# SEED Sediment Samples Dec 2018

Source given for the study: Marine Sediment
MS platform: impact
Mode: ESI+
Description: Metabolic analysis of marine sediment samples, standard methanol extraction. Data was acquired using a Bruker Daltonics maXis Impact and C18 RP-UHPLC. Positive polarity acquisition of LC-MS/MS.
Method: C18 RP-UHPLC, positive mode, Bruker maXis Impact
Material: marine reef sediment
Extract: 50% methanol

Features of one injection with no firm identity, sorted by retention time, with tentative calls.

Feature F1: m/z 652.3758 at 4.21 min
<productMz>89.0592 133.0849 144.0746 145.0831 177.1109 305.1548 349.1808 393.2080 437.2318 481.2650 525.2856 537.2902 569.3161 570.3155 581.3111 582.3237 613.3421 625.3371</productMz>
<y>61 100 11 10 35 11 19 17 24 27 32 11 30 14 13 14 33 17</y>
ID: Small ions: 89.0592 C4H9O2+. Possible markers: 89.0592 (polyethylene glycol unit). No confident formula. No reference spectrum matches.

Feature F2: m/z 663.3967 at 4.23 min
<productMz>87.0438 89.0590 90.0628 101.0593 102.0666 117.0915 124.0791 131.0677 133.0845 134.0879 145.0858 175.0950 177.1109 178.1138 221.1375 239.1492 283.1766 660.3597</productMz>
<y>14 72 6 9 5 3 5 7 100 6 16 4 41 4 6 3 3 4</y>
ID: Small ions: 145.0858 C7H13O3+, 101.0593 C5H9O2+, 89.0590 C4H9O2+, 87.0438 C4H7O2+. Possible markers: 89.0590 (polyethylene glycol unit). No confident formula. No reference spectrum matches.

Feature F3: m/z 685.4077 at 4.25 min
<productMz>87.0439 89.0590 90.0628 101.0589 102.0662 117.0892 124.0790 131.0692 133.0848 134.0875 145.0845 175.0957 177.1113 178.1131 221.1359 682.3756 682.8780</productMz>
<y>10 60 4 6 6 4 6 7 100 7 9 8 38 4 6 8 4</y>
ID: Small ions: 102.0662 C3H8N3O+, 89.0590 C4H9O2+, 87.0439 C4H7O2+. Possible markers: 89.0590 (polyethylene glycol unit). No confident formula. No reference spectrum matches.

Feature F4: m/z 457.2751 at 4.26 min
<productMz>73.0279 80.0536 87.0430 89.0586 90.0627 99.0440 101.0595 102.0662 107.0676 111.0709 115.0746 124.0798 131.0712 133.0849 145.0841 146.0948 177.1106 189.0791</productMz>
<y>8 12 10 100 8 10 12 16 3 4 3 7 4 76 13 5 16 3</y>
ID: Small ions: 102.0662 C3H8N3O+, 101.0595 C5H9O2+, 99.0440 C5H7O2+, 73.0279 C3H5O2+. No confident formula. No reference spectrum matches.

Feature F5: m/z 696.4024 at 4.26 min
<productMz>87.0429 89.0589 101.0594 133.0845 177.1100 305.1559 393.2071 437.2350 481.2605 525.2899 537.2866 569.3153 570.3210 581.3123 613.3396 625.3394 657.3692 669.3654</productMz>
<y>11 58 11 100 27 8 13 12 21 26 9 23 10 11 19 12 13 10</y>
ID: Composition C29H62NO17+; not identified further. This scan alone may not settle the call.

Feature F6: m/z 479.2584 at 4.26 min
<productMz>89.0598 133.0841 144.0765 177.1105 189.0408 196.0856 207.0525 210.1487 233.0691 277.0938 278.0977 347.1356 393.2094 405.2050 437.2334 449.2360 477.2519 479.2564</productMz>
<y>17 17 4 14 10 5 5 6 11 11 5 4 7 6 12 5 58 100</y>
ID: Small ions: 144.0765 C5H10N3O2+, 89.0598 C4H9O2+. Possible markers: 89.0598 (polyethylene glycol unit). No confident formula. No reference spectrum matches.

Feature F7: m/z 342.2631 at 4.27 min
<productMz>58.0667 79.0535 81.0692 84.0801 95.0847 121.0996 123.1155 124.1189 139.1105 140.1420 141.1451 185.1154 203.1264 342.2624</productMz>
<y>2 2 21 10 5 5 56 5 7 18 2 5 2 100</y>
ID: Small ions: 84.0801 C5H10N+, 81.0692 C6H9+. Possible markers: 84.0801 (lysine or pipecolate immonium). No confident formula. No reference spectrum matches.

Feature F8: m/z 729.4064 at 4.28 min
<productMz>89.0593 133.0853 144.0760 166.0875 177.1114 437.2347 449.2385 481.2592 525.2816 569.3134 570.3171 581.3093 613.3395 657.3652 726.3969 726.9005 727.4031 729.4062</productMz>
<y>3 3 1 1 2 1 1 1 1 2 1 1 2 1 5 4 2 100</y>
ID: Small ions: 144.0760 C5H10N3O2+, 89.0593 C4H9O2+. Possible markers: 89.0593 (polyethylene glycol unit). No confident formula. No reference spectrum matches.

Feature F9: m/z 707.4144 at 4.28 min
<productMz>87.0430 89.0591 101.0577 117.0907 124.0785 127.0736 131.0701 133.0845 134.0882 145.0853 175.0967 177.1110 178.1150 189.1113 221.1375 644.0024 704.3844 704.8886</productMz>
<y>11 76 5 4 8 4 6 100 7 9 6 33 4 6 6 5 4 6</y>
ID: Small ions: 131.0701 C6H11O3+, 89.0591 C4H9O2+. Possible markers: 89.0591 (polyethylene glycol unit). No confident formula. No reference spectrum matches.

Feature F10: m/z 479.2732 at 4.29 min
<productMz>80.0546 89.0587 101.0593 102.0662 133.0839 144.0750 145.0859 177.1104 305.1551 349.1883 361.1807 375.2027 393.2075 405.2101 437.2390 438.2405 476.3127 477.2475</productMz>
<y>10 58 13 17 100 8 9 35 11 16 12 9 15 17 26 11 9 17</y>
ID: Small ions: 145.0859 C7H13O3+, 102.0662 C3H8N3O+, 101.0593 C5H9O2+. No confident formula. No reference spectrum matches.

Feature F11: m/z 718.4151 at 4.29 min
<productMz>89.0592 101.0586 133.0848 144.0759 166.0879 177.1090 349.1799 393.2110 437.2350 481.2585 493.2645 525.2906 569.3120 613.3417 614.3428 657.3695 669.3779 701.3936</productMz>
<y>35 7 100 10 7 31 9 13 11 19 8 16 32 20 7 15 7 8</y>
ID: Small ions: 89.0592 C4H9O2+. Possible markers: 89.0592 (polyethylene glycol unit). No confident formula. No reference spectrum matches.

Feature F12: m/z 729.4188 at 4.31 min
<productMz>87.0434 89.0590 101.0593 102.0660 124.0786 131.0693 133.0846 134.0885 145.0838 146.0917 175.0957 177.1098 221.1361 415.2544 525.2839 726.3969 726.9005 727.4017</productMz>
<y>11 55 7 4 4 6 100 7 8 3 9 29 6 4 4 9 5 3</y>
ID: Small ions: 101.0593 C5H9O2+, 89.0590 C4H9O2+, 87.0434 C4H7O2+. Possible markers: 89.0590 (polyethylene glycol unit). No confident formula. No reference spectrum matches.

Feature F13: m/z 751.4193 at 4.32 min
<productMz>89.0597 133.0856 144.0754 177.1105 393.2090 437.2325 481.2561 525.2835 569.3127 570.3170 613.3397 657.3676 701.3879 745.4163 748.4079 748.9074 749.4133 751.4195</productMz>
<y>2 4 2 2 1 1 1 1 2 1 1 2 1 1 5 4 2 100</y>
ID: Small ions: 133.0856 C6H13O3+, 89.0597 C4H9O2+. Possible markers: 133.0856 (polyethylene glycol unit), 89.0597 (polyethylene glycol unit). No confident formula. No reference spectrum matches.

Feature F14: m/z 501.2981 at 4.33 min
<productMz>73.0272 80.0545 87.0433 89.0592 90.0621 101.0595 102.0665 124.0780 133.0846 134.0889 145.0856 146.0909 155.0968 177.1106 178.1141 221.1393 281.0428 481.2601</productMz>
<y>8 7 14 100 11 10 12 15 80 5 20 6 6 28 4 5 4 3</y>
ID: Small ions: 145.0856 C7H13O3+, 101.0595 C5H9O2+, 89.0592 C4H9O2+, 87.0433 C4H7O2+. Possible markers: 89.0592 (polyethylene glycol unit). No confident formula. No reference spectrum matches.

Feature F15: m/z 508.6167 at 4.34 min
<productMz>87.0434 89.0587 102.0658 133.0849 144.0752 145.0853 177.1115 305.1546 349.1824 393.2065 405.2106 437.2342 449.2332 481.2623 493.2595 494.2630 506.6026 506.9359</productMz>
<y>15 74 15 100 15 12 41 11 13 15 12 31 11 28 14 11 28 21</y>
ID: Small ions: 102.0658 C3H8N3O+, 87.0434 C4H7O2+. No confident formula. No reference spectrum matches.

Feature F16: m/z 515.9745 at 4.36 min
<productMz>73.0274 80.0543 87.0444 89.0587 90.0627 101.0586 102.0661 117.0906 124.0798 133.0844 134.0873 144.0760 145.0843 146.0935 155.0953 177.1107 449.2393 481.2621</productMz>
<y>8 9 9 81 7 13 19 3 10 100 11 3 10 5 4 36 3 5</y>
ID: Small ions: 102.0661 C3H8N3O+, 87.0444 C4H7O2+. No confident formula. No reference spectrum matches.

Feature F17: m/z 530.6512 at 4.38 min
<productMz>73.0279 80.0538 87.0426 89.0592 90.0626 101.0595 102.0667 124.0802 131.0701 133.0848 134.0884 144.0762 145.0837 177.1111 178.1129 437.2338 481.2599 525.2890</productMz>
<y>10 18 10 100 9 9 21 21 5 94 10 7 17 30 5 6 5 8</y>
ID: Small ions: 144.0762 C5H10N3O2+, 101.0595 C5H9O2+, 89.0592 C4H9O2+, 73.0279 C3H5O2+. Possible markers: 89.0592 (polyethylene glycol unit). No confident formula. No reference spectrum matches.

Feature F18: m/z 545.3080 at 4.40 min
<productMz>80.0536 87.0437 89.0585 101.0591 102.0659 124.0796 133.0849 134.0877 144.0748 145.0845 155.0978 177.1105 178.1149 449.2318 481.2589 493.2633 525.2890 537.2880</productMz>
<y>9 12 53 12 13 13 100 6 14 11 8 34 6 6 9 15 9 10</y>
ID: Small ions: 102.0659 C3H8N3O+, 87.0437 C4H7O2+. No confident formula. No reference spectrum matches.

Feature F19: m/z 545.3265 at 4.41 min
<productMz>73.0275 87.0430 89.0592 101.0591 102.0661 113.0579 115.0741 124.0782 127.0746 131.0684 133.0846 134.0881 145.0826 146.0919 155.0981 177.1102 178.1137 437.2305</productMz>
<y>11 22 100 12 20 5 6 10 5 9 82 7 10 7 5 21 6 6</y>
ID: Small ions: 146.0919 C5H12N3O2+, 102.0661 C3H8N3O+, 89.0592 C4H9O2+. Possible markers: 89.0592 (polyethylene glycol unit). No confident formula. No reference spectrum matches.

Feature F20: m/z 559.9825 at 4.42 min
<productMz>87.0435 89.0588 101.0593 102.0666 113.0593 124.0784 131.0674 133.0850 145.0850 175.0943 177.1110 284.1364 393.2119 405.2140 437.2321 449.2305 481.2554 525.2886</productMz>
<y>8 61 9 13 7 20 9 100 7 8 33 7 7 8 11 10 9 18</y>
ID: Small ions: 113.0593 C6H9O2+, 101.0593 C5H9O2+, 87.0435 C4H7O2+. No confident formula. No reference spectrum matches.

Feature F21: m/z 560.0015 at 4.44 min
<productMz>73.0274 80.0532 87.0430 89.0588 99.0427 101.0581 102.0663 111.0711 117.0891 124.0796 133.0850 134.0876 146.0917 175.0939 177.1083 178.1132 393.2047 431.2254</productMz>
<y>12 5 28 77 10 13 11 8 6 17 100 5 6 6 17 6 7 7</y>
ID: Small ions: 146.0917 C5H12N3O2+, 102.0663 C3H8N3O+. No confident formula. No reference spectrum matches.

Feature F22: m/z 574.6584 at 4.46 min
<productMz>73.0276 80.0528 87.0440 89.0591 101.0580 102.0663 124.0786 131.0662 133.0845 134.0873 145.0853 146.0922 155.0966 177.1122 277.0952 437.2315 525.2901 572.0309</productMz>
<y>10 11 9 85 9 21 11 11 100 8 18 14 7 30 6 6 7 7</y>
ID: Small ions: 146.0922 C5H12N3O2+, 102.0663 C3H8N3O+, 89.0591 C4H9O2+, 87.0440 C4H7O2+. Possible markers: 89.0591 (polyethylene glycol unit). No confident formula. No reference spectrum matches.

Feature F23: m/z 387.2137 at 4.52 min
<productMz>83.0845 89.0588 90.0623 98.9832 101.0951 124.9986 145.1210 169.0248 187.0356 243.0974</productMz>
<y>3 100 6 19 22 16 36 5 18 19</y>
<ann>"" "C4H9O2+" "" "H4O4P+" "C6H13O+" "" "" "" "C4H12O6P+" ""</ann>
ID: [M+H]+ of C16H35O8P; best candidate, uncertain: bis[2-(2-butoxyethoxy)ethyl] hydrogen phosphate, CCCCOCCOCCOP(=O)(O)OCCOCCOCCCC. Class: Organic phosphoric acids and derivatives. This ion alone may not settle the call.

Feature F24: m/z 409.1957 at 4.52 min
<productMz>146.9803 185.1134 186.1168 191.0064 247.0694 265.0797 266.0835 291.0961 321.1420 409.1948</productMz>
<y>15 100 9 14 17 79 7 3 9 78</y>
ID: Composition C16H35NaO8P+; not identified further. This ion alone may not settle the call.

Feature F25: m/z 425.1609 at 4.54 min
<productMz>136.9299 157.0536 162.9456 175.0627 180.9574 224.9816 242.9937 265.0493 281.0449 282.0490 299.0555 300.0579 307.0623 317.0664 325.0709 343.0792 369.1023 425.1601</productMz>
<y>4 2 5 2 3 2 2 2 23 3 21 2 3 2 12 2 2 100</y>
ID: Reads as metal adduct ion.
